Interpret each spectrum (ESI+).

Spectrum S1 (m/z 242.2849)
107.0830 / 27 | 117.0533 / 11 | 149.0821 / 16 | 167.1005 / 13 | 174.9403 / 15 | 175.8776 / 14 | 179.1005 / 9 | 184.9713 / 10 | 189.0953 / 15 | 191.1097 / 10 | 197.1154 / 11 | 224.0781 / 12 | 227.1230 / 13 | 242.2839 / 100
Tentative composition C16H36N+. Much of the strong signal is not assigned to this ion. It comes off at 547 s.

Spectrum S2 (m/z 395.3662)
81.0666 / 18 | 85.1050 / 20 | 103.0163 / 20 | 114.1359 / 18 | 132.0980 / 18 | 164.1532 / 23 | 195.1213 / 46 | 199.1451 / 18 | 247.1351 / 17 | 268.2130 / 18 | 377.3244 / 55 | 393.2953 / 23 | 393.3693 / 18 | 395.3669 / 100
No formula scored well. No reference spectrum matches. It comes off at 473 s.

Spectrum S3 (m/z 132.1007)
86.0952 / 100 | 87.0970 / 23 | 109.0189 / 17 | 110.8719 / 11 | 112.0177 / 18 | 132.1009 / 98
Precursor loses CH2O2 to 86.0952. Small ions: 86.0952 C5H12N+. Possible markers: 86.0952 (leucine or isoleucine immonium). No formula scored well. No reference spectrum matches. It comes off at 525 s.

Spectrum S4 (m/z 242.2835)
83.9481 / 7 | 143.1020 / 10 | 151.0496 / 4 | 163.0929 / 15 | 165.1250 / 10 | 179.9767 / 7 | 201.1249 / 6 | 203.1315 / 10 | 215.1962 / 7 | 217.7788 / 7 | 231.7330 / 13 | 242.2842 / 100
Tentative composition C16H36N+. This scan alone may not settle the call. It comes off at 476 s.

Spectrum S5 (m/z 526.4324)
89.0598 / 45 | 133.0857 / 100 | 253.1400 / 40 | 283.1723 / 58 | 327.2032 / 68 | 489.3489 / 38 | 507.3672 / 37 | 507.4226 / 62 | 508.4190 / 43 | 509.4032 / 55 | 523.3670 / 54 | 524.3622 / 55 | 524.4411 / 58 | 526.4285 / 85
Tentative composition C27H60NO8+. The call may need more than this one scan. It comes off at 486 s.

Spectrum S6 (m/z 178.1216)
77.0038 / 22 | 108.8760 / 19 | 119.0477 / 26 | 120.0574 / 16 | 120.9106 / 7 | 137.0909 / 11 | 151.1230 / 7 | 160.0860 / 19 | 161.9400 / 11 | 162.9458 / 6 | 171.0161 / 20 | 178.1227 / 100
Tentative composition C11H16NO+. This scan alone may not settle the call. It comes off at 594 s.

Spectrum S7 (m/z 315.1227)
80.9501 / 11 | 95.0865 / 8 | 139.0739 / 9 C8H11O2+ | 148.9509 / 8 | 149.0584 / 100 C9H9O2+ | 150.0671 / 19 C9H10O2+• | 191.0573 / 10 | 216.1624 / 9 | 223.0643 / 12 | 242.0831 / 9 | 256.1196 / 10 | 256.1565 / 10 | 313.1777 / 10 | 313.2270 / 9
Ion C18H19O5+, likely [M+H]+ of C18H18O5; structure open. It comes off at 568 s.
Structure candidates for C18H18O5 [M+H]+, most likely first: 31% Diethylene glycol dibenzoate, O=C(OCCOCCOC(=O)c1ccccc1)c1ccccc1; 69% other

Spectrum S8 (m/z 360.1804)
91.0518 / 4 | 99.0444 / 3 | 105.0326 / 20 C7H5O+ | 111.0835 / 5 | 115.8840 / 3 | 148.8830 / 4 | 163.0754 / 100 C10H11O2+ | 163.1132 / 4 | 164.0785 / 17 | 307.2609 / 3 | 319.1085 / 4 | 323.1909 / 4 | 327.2453 / 4 | 343.1600 / 5
Ion formula C20H26NO5+; adduct and structure open. This scan alone may not settle the call. It comes off at 543 s.

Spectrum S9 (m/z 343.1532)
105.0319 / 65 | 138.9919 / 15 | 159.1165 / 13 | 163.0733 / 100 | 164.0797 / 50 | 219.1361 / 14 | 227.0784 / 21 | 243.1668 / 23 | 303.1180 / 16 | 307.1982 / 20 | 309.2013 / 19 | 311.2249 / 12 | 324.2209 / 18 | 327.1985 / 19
Tentative composition C20H23O5+. Much of the strong signal is not assigned to this ion. It comes off at 493 s.

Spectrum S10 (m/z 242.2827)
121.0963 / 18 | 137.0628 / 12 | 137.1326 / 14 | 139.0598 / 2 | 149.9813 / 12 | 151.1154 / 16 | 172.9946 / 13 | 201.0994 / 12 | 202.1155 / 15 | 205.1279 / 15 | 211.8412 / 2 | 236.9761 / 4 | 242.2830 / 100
Tentative composition C16H36N+. This scan alone may not settle the call. Much of the strong signal is not assigned to this ion. It comes off at 477 s.

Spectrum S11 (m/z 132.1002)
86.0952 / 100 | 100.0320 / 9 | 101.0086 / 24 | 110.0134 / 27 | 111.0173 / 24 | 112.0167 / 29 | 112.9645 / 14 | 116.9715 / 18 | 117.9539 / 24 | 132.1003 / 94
Precursor loses CH2O2 to 86.0952. Small ions: 86.0952 C5H12N+. Possible markers: 86.0952 (leucine or isoleucine immonium). No formula scored well. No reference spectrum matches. It comes off at 480 s.

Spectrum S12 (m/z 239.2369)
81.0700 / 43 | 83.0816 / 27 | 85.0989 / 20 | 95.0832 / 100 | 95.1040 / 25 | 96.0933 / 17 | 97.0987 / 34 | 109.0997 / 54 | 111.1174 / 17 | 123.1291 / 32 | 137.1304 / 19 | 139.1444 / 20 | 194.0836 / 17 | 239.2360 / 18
Tentative composition C16H31O+. Much of the strong signal is not assigned to this ion. It comes off at 464 s.

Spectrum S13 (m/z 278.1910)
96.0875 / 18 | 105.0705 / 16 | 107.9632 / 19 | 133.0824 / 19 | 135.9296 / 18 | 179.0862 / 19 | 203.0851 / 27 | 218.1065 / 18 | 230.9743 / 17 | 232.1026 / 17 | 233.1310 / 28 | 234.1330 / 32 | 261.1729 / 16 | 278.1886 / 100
Ion formula C20H24N+; adduct and structure open. This scan alone may not settle the call. Much of the strong signal is not assigned to this ion. It comes off at 581 s.

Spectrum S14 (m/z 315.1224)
105.0324 / 19 C7H5O+ | 109.0960 / 7 | 125.0661 / 5 | 130.9561 / 4 | 137.0933 / 8 | 149.0585 / 100 C9H9O2+ | 150.0622 / 30 | 169.9831 / 6 | 190.1711 / 8 | 209.1191 / 4 | 275.2518 / 5 | 281.1335 / 4 | 313.2133 / 6 | 313.2703 / 8
Ion C18H19O5+, likely [M+H]+ of C18H18O5; structure open. This scan alone may not settle the call. It comes off at 464 s.
Structure candidates for C18H18O5 [M+H]+, most likely first: 17% Diethylene glycol dibenzoate, O=C(OCCOCCOC(=O)c1ccccc1)c1ccccc1; 83% other

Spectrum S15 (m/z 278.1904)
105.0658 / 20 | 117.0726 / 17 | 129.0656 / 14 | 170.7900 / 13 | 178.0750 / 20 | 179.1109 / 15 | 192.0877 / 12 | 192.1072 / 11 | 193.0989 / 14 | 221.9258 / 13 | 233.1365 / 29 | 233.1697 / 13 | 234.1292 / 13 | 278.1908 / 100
Ion formula C20H24N+; adduct and structure open. Much of the strong signal is not assigned to this ion. It comes off at 590 s.

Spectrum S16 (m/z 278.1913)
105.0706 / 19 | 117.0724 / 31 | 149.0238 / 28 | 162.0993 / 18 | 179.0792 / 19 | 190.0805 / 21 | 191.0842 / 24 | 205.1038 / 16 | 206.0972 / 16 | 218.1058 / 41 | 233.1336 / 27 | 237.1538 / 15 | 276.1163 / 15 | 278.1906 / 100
Tentative composition C20H24N+. It comes off at 582 s.

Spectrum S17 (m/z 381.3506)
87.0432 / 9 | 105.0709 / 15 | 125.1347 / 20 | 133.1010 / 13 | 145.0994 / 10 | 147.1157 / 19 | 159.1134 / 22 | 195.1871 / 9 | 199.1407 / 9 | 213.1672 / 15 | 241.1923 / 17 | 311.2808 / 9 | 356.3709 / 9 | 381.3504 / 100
Tentative composition C28H45+. This scan alone may not settle the call. It comes off at 498 s.

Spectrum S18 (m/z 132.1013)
86.0953 / 89 C5H12N+ | 87.1000 / 17 | 110.0114 / 20 | 132.1001 / 100 precursor
Ion C6H14NO2+, likely [M+H]+ of C6H13NO2; structure open. Class: Carboxylic acids and derivatives. It comes off at 562 s.
Structure candidates for C6H13NO2 [M+H]+, most likely first: 20% Leucine, CC(C)CC(N)C(=O)O; 80% other

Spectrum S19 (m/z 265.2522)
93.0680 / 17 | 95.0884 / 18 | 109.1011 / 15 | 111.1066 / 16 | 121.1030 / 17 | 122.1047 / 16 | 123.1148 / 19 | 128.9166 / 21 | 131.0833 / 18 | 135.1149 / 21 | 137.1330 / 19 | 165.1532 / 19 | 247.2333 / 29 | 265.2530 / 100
Tentative composition C18H33O+. Much of the strong signal is not assigned to this ion. It comes off at 470 s.

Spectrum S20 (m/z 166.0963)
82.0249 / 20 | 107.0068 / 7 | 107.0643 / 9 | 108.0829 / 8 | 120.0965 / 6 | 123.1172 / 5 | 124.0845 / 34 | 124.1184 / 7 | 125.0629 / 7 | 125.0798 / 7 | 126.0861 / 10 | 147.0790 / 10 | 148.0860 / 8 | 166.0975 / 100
Precursor loses H2O to 148.0860, C2H2O to 124.0845. Small ions: 148.0860 C8H10N3+. No formula scored well. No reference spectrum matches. It comes off at 529 s.

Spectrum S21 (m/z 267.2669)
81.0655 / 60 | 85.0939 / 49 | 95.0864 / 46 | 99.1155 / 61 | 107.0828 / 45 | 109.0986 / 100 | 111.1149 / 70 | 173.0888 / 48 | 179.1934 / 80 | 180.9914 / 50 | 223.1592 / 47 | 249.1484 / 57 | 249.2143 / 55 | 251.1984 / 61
Ion formula C18H35O+; adduct and structure open. This scan alone may not settle the call. Much of the strong signal is not assigned to this ion. It comes off at 498 s.

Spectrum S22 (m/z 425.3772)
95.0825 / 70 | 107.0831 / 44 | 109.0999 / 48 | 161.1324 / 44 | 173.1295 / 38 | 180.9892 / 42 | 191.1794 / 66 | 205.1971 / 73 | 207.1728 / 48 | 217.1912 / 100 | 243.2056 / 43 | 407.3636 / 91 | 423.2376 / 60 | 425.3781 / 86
Ion formula C30H49O+; adduct and structure open. Much of the strong signal is not assigned to this ion. It comes off at 495 s.

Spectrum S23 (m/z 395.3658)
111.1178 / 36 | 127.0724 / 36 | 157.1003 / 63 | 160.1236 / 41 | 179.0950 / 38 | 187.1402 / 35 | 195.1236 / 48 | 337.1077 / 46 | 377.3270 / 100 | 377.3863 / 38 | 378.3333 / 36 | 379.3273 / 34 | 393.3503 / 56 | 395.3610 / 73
Small ions: 157.1003 C12H13+. No formula scored well. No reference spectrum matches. It comes off at 483 s.

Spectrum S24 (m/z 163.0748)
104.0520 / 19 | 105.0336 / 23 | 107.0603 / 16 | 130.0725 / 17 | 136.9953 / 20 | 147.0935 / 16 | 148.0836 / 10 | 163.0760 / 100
Tentative composition C10H11O2+. This scan alone may not settle the call. It comes off at 538 s.

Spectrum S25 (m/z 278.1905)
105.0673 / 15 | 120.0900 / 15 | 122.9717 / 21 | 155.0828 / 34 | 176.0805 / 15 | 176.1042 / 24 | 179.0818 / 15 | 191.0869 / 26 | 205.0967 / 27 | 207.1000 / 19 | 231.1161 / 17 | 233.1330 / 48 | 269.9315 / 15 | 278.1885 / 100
Tentative composition C20H24N+. Much of the strong signal is not assigned to this ion. It comes off at 546 s.

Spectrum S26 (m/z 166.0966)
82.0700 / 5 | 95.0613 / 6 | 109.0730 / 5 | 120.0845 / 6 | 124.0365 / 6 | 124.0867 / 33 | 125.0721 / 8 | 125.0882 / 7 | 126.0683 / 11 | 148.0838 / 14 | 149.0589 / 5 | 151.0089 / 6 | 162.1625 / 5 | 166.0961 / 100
Tentative composition C8H12N3O+. This scan alone may not settle the call. It comes off at 568 s.

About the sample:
Organism or sample type: Homo sapiens
Acquired on: maXis
Preparation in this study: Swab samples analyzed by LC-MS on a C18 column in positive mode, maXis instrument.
This injection: method: C18 column, positive mode, maXis; material: skin swab, head
Study: Surferbiome London
Keywords: surferbiome, american gut
